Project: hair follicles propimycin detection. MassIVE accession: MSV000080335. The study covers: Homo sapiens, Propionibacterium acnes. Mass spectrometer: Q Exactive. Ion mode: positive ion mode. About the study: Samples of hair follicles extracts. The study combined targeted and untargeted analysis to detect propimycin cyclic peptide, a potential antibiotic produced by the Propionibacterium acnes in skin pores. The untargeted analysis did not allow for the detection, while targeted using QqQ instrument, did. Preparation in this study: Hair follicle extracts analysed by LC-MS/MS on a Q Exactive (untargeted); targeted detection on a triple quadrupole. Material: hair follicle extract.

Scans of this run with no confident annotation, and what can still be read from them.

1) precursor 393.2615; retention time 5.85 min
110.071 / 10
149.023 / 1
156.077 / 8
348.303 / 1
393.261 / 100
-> Probably MG 18:2;O, C21H38O5, as [M+Na]+. This ion alone may not settle the call. (p = 0.72)

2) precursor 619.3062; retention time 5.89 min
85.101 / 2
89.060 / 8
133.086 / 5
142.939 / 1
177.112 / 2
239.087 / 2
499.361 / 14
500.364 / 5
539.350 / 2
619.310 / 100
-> Mass differences fit SO3 to 539.350. Small ions: 89.060 C4H9O2+, 85.101 C6H13+.

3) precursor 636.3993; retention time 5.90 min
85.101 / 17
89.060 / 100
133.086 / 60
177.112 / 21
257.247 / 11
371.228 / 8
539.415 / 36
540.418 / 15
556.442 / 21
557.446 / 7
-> Mass differences fit SO3 to 556.442. [M+NH4]+ of C28H58O12S; probably CCCCCCCCCCCCOCCOCCOCCOCCOCCOCCOCCOCCOS(=O)(=O)O or a near isomer. Class: Organic sulfuric acids and derivatives. (p = 0.71).
Structure candidates for C28H58O12S [M+NH4]+, most likely first: CCCCCCCCCCCCOCCOCCOCCOCCOCCOCCOCCOCCOS(=O)(=O)O, p=0.71 | other, p=0.29

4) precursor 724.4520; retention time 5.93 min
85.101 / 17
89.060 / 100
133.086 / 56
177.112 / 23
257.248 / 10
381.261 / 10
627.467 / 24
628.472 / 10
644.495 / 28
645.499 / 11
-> Mass differences fit SO3 to 644.495. Assigned ions: 133.086 C6H13O3+, 89.060 C4H9O2+. [M+NH4]+ of C32H66O14S; a weak lead is CCCCCCCCCCCCOCCOCCOCCOCCOCCOCCOCCOCCOCCOCCOS(=O)(=O)O or something close to it. Class: Organic sulfuric acids and derivatives. (p = 0.65).
Structure candidates for C32H66O14S [M+NH4]+, most likely first: CCCCCCCCCCCCOCCOCCOCCOCCOCCOCCOCCOCCOCCOCCOS(=O)(=O)O, p=0.65 | other, p=0.35

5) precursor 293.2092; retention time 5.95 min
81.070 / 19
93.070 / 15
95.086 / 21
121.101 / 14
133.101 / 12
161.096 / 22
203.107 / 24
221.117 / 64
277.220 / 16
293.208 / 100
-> Small ions: 133.101 C10H13+, 95.086 C7H11+, 93.070 C7H9+, 81.070 C6H9+.

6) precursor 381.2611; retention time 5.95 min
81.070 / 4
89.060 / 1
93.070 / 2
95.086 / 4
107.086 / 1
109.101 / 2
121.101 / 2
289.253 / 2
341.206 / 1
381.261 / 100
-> Small ions: 109.101 C8H13+, 95.086 C7H11+, 93.070 C7H9+, 89.060 C4H9O2+, 81.070 C6H9+.

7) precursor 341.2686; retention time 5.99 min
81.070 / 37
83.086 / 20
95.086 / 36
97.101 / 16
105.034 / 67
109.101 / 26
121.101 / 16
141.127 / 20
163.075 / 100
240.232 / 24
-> Assigned ions: 163.075 C10H11O2+, 105.034 C7H5O+, 81.070 C6H9+. C20H37O4+; most likely C20H36O4 as [M+H]+. No structure assigned. (p = 0.75)

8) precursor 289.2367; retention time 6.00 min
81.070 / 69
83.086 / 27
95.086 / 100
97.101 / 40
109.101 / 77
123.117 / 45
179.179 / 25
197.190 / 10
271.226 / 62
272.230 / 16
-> Mass differences fit H2O to 271.226. Probably MG 13:0, C16H32O4, as [M+H]+. (p = 0.71)

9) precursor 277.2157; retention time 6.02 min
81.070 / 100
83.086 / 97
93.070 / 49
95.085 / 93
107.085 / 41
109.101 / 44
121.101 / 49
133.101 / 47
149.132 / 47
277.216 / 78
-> Best ion formula, uncertain: C16H30NaO2+. This ion alone may not settle the call. (p = 0.88)

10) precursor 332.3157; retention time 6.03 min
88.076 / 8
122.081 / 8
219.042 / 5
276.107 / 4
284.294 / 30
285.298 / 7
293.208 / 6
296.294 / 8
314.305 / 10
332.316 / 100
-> Mass differences fit H2O to 314.305, 2 H2O to 296.294. Assigned ions: 314.305 C19H40NO2+, 296.294 C19H38NO+, 284.294 C18H38NO+, 122.081 C4H12NO3+, 88.076 C4H10NO+. Best ion formula, uncertain: C19H42NO3+. (p = 0.60)

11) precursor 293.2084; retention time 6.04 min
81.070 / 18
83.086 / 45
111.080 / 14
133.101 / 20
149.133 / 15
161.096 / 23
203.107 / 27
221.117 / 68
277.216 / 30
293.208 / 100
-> The ion is C16H30NaO3+. This ion alone may not settle the call. (p = 0.94)

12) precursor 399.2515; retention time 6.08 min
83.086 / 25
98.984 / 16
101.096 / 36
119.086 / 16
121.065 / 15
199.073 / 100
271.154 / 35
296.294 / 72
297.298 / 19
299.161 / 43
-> Fragments: 299.161 C12H28O6P+, 199.073 C6H16O5P+, 101.096 C6H13O+. Likely Tri(butoxyethyl)phosphate, CCCCOCCOP(=O)(OCCOCCCC)OCCOCCCC (C18H39O7P, [M+H]+). (p = 0.88).
Structure candidates for C18H39O7P [M+H]+, most likely first: Tri(butoxyethyl)phosphate, CCCCOCCOP(=O)(OCCOCCCC)OCCOCCCC, p=0.88 | other, p=0.12

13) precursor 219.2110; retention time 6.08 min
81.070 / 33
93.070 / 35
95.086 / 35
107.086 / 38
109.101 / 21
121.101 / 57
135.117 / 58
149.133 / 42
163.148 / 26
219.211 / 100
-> Mass differences fit C4H8 to 163.148. Small ions: 163.148 C12H19+, 107.086 C8H11+, 95.086 C7H11+, 93.070 C7H9+, 81.070 C6H9+.

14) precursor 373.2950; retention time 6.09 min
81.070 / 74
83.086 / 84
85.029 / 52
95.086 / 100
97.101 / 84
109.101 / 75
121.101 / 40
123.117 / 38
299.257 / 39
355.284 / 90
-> Mass differences fit H2O to 355.284. Fragments: 355.284 C21H39O4+, 95.086 C7H11+, 83.086 C6H11+. C21H41O5+; most likely C21H40O5 as [M+H]+. No structure assigned. (p = 0.96)

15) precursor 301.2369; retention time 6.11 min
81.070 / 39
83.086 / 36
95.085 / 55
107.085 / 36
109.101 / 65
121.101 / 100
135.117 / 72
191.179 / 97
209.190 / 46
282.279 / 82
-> A weak lead: MG 14:1, C17H32O4, [M+H]+. (p = 0.57)

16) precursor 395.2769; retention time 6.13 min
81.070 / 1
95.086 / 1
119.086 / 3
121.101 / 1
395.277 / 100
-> A weak lead: MG 18:1;O, C21H40O5, [M+Na]+. This ion alone may not settle the call. (p = 0.64)

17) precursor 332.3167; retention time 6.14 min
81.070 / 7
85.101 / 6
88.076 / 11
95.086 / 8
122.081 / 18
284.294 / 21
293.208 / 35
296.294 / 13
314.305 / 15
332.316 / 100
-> Best ion formula, uncertain: C19H42NO3+. Possibly formed in the source. (p = 0.82)

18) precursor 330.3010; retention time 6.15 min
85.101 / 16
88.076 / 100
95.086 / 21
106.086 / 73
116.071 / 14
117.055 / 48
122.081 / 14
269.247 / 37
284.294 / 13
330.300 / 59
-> Mass differences fit CH2O2 to 284.294. Fragments: 269.247 C17H33O2+, 117.055 C5H9O3+, 106.086 C4H12NO2+, 88.076 C4H10NO+. [M+H]+ of C19H39NO3; a weak lead is N,N-bis(2-hydroxyethyl)pentadecanamide, CCCCCCCCCCCCCCC(=O)N(CCO)CCO or something close to it. Class: Fatty Acyls. (p = 0.51).
Structure candidates for C19H39NO3 [M+H]+, most likely first: N,N-bis(2-hydroxyethyl)pentadecanamide, CCCCCCCCCCCCCCC(=O)N(CCO)CCO, p=0.51 | other, p=0.49

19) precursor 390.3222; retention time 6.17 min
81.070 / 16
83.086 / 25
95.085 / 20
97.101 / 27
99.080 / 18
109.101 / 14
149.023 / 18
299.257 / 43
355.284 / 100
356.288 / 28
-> Mass differences fit H2O + NH3 to 355.284. Probably MG 18:1;O, C21H40O5, as [M+NH4]+. (p = 0.71)

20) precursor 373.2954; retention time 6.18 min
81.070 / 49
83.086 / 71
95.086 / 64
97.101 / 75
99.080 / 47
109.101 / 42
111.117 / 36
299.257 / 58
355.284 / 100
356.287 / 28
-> Mass differences fit H2O to 355.284. C21H41O5+; most likely C21H40O5 as [M+H]+. No structure assigned. (p = 0.98)

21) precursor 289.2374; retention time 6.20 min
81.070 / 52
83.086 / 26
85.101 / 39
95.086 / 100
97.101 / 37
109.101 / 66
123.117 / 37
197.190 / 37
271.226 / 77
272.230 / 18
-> Mass differences fit H2O to 271.226. Probably MG 13:0, C16H32O4, as [M+H]+. (p = 0.71)

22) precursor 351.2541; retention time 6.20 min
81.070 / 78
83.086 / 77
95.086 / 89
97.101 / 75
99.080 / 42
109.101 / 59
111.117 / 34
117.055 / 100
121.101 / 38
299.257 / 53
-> Main product ions: 117.055 C5H9O3+, 109.101 C8H13+, 97.101 C7H13+, 95.086 C7H11+, 83.086 C6H11+, 81.070 C6H9+. Best ion formula, uncertain: C21H35O4+. (p = 0.83)

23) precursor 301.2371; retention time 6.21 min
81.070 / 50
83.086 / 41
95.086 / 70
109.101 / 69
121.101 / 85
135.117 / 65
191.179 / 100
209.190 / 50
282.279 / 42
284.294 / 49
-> A weak lead: MG 14:1, C17H32O4, [M+H]+. (p = 0.57)

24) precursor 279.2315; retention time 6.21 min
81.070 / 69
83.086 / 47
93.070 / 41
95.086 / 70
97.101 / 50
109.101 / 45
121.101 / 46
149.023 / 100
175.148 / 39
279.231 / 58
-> The ion is C18H31O2+. (p = 1.00)

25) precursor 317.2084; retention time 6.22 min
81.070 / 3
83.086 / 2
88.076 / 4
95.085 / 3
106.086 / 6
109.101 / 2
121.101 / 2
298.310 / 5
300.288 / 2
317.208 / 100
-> The ion is C18H30NaO3+. This ion alone may not settle the call.

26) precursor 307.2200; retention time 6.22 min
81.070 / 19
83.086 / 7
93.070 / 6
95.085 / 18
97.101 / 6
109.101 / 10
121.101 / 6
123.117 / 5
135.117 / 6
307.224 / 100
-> Small ions: 109.101 C8H13+, 97.101 C7H13+, 95.085 C7H11+, 83.086 C6H11+, 81.070 C6H9+. Formula candidates: C18H31N2S+ (92% of fragment height).

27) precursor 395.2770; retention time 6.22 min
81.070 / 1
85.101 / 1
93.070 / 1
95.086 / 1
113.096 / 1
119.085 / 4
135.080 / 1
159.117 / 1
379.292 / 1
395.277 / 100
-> A weak lead: MG 18:1;O, C21H40O5, [M+Na]+. This ion alone may not settle the call. (p = 0.62)

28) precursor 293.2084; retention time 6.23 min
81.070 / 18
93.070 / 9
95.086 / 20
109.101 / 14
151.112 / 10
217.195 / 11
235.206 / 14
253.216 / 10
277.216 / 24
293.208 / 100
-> Small ions: 109.101 C8H13+, 95.086 C7H11+, 93.070 C7H9+, 81.070 C6H9+.

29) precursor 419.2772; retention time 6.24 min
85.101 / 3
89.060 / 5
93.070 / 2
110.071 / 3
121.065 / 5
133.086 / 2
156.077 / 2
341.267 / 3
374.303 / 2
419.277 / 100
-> Small ions: 133.086 C6H13O3+, 93.070 C7H9+, 89.060 C4H9O2+, 85.101 C6H13+.

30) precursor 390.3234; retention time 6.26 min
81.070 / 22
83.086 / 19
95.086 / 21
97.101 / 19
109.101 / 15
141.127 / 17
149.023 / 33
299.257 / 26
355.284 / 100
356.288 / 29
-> Main product ions: 355.284 C21H39O4+, 299.257 C18H35O3+, 81.070 C6H9+. Probably MG 18:1;O, C21H40O5, as [M+NH4]+. (p = 0.72)

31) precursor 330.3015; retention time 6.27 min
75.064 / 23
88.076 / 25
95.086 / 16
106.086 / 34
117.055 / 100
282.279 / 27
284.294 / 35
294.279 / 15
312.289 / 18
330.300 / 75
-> Best ion formula, uncertain: C19H40NO3+. (p = 0.74)

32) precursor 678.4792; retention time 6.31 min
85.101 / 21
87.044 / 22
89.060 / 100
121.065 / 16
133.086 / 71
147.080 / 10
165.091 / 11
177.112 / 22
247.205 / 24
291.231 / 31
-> [M+NH4]+ of C35H64O11; a weak lead is CCCCCCCCCc1ccc(OCCOCCOCCOCCOCCOCCOCCOCCOCCOCCO)cc1 or something close to it. (p = 0.52).
Structure candidates for C35H64O11 [M+NH4]+, most likely first: CCCCCCCCCc1ccc(OCCOCCOCCOCCOCCOCCOCCOCCOCCOCCO)cc1, p=0.18 | CCCCCCC(C)(C)c1ccc(OCCOCCOCCOCCOCCOCCOCCOCCOCCOCCO)cc1, p=0.14 | CC(C)CC(C)CC(C)c1ccc(OCCOCCOCCOCCOCCOCCOCCOCCOCCOCCO)cc1, p=0.06 | other, p=0.62

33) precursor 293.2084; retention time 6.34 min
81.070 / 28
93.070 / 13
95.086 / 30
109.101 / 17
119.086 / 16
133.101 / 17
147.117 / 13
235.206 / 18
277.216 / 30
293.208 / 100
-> Small ions: 109.101 C8H13+, 95.086 C7H11+, 93.070 C7H9+, 81.070 C6H9+.

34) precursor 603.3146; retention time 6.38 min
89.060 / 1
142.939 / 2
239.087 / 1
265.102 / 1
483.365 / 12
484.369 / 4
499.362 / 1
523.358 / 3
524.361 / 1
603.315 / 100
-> Mass differences fit SO3 to 523.358. Small ions: 89.060 C4H9O2+.
